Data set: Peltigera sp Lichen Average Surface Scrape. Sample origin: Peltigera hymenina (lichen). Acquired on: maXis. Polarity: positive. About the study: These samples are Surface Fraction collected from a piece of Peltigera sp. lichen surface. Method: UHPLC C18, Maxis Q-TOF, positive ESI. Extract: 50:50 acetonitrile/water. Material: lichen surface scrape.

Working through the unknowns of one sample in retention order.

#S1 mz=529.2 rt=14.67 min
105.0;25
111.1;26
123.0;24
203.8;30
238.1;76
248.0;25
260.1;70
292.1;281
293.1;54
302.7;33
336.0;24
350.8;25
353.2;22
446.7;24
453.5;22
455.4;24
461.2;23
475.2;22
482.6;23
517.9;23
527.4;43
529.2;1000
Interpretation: [M+Na]+ of C32H30N2O4; a weak lead is Asperphenamate, O=C(NC(COC(=O)C(Cc1ccccc1)NC(=O)c1ccccc1)Cc1ccccc1)c1ccccc1 or something close to it. Confidence 0.59.
Ranked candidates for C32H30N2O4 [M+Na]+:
Asperphenamate, O=C(NC(COC(=O)C(Cc1ccccc1)NC(=O)c1ccccc1)Cc1ccccc1)c1ccccc1 0.47
none of these 0.53

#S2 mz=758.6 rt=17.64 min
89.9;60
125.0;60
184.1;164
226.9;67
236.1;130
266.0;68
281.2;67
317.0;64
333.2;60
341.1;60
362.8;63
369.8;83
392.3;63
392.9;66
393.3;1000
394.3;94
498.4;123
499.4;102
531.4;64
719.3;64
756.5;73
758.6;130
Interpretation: A weak lead: PC 34:2, C42H81NO8P, [M]+. Confidence 0.66.

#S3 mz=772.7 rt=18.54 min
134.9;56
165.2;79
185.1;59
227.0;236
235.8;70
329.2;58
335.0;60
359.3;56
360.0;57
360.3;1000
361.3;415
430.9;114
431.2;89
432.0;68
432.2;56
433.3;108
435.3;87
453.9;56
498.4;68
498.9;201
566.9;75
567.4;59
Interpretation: Ion formula probably C49H90NO5+.

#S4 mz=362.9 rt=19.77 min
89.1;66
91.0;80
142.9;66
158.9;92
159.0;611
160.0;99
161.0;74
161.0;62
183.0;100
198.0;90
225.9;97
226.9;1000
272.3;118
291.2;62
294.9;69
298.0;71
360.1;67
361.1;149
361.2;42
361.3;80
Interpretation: Likely inorganic or metal-containing ion. Confidence 0.80.

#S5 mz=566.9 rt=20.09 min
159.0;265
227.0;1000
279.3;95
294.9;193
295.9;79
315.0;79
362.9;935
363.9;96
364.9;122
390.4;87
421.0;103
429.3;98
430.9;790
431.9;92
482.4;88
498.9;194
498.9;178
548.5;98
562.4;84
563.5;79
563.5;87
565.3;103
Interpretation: Likely inorganic or metal-containing ion. A better scan would help confirm this. Confidence 0.56.
